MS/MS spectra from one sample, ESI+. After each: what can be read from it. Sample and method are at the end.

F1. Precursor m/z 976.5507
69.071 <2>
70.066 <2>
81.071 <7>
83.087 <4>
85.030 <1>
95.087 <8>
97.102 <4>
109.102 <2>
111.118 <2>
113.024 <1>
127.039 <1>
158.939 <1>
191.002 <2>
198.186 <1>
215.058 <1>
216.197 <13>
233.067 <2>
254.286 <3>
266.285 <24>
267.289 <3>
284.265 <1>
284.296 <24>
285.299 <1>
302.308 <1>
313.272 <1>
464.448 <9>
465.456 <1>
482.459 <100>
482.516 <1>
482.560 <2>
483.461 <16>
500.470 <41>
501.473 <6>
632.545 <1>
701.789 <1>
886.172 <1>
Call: By mass alone: 95.087 C7H11+, 81.071 C6H9+. No formula scored well. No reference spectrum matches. Retention time: 883 s.

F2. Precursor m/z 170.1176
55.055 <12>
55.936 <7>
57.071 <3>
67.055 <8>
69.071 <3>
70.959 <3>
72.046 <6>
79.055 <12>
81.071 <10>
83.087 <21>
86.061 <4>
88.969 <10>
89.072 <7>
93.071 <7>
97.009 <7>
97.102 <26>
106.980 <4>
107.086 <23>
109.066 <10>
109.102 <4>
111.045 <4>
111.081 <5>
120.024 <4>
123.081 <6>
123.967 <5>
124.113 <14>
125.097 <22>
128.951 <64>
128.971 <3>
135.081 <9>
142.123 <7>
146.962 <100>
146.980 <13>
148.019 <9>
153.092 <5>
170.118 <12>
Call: Composition C9H16NO2+; not identified further. Much of the strong signal is not assigned to this ion. Retention time: 892 s.

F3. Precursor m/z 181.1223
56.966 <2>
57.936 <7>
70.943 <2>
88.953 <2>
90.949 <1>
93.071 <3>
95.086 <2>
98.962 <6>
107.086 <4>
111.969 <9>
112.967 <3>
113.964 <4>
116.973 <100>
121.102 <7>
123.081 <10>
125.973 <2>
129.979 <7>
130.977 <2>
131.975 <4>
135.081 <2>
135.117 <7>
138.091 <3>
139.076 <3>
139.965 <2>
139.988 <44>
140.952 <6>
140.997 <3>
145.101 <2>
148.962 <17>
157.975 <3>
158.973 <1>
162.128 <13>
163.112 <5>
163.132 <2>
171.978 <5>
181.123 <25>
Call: Ion formula probably C11H17O2+. The call may need more than this one scan. Much of the strong signal is not assigned to this ion. Retention time: 886 s.

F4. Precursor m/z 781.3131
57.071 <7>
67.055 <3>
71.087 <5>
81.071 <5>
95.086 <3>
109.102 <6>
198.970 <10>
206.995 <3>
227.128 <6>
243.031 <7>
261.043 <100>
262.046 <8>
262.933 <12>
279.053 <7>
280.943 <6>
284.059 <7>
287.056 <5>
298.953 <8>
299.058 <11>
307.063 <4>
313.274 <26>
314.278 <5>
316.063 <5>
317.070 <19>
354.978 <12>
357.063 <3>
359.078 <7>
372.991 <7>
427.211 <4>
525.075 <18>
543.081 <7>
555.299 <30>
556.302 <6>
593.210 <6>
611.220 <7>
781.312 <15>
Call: By mass alone: 109.102 C8H13+, 81.071 C6H9+, 71.087 C5H11+. No formula scored well. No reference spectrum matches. Retention time: 883 s.

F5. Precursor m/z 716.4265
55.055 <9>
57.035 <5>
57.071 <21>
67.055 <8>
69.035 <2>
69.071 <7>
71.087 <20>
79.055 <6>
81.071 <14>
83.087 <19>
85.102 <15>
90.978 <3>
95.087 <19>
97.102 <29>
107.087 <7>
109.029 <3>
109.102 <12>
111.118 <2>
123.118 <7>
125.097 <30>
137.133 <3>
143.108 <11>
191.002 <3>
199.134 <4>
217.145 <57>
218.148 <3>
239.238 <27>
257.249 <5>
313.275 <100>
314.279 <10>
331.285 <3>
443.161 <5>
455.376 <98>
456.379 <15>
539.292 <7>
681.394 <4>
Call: By mass alone: 143.108 C8H15O2+, 109.102 C8H13+, 107.087 C8H11+, 97.102 C7H13+, 95.087 C7H11+, 85.102 C6H13+, 83.087 C6H11+, 81.071 C6H9+, 79.055 C6H7+. No formula scored well. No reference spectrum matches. Retention time: 878 s.

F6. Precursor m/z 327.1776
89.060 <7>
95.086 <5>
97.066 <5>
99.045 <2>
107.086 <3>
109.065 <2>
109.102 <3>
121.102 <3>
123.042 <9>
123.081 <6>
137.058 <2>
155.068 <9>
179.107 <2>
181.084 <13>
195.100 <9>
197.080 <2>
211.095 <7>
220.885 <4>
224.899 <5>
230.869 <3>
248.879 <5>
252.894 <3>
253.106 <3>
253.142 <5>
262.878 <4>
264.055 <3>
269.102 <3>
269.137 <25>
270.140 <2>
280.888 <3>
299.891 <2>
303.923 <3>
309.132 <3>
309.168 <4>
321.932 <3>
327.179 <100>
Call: Likely formula C15H28O6 ([M+Na]+, ion C15H28NaO6+). Estimated probability 0.89. Retention time: 885 s.
Peak formulas, by exact mass: 327.179 C15H28NaO6+ precursor; 309.168 C15H26NaO5+; 269.137 C12H22NaO5+; 269.102 C11H18NaO6+; 253.142 C12H22NaO4+; 253.106 C11H18NaO5+; 211.095 C9H16NaO4+; 197.080 C8H14NaO4+; 195.100 C9H16NaO3+; 181.084 C8H14NaO3+; 155.068 C6H12NaO3+; 137.058 C6H10NaO2+; 123.042 C5H8NaO2+; 109.102 C8H13+; 109.065 C7H9O+; 107.086 C8H11+; 99.045 C5H7O2+; 97.066 C6H9O+; 95.086 C7H11+; 89.060 C4H9O2+

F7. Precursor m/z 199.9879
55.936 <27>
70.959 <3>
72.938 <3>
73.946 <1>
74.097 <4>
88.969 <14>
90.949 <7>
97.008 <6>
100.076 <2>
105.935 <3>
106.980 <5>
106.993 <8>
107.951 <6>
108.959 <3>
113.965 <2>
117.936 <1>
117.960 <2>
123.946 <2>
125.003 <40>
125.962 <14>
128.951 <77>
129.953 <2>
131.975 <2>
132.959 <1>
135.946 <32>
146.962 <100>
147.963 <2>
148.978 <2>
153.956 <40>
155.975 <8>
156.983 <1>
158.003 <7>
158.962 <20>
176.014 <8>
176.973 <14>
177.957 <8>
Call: Reads as inorganic or metal-containing ion. Estimated probability 0.80. Retention time: 947 s.

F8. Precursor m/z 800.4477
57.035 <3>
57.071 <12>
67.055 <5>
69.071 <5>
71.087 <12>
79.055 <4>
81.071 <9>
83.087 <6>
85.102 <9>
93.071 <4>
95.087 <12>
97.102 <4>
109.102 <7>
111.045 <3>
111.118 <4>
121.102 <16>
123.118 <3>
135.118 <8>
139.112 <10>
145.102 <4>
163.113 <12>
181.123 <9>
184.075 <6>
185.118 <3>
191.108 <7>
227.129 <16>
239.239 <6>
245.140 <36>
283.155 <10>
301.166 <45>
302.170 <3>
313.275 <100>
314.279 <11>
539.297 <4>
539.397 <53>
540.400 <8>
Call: A weak lead: SQDG 28:2;O3, C37H66O15S, [M+NH4]+. Estimated probability 0.75. Retention time: 879 s.
Peak formulas, by exact mass: 313.275 C19H37O3+; 301.166 C15H25O6+; 283.155 C15H23O5+; 245.140 C12H21O5+; 239.239 C16H31O+; 227.129 C12H19O4+; 191.108 C12H15O2+; 181.123 C11H17O2+; 163.113 C11H15O+; 145.102 C11H13+; 139.112 C9H15O+; 109.102 C8H13+; 97.102 C7H13+; 95.087 C7H11+; 93.071 C7H9+; 85.102 C6H13+; 83.087 C6H11+; 81.071 C6H9+; 71.087 C5H11+; 69.071 C5H9+; 67.055 C5H7+; 57.071 C4H9+

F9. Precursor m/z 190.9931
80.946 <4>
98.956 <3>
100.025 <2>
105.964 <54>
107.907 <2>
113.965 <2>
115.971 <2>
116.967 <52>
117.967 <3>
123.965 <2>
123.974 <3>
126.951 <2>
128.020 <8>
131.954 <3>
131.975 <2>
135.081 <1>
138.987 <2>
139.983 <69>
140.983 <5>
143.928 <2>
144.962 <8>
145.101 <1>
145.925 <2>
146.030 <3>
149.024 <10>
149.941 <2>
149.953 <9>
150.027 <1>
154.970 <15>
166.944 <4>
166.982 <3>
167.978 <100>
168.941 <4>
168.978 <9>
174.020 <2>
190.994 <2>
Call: Reads as inorganic or metal-containing ion. Estimated probability 0.80. Retention time: 911 s.

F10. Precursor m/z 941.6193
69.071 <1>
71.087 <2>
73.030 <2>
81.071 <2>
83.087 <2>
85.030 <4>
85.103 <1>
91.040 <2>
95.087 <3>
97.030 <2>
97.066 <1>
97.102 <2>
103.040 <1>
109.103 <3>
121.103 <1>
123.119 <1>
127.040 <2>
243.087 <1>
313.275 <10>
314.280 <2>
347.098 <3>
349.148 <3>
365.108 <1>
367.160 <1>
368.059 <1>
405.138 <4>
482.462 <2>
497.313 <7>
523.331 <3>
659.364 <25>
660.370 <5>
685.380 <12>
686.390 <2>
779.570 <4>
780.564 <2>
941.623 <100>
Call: Neutral losses: C6H10O5 to 779.570. By mass alone: 127.040 C6H7O3+, 109.103 C8H13+, 97.102 C7H13+, 97.030 C5H5O2+, 91.040 C3H7O3+, 83.087 C6H11+. No formula scored well. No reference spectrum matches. Retention time: 879 s.

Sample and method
Listed for the study as a whole: Synechococcus, environmental samples
MS platform: Q Exactive
Run details: method: Pos mode, MS2; material: algal extract
Title: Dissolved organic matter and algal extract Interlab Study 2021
Tags: Marine water, Phytoplankton
Repository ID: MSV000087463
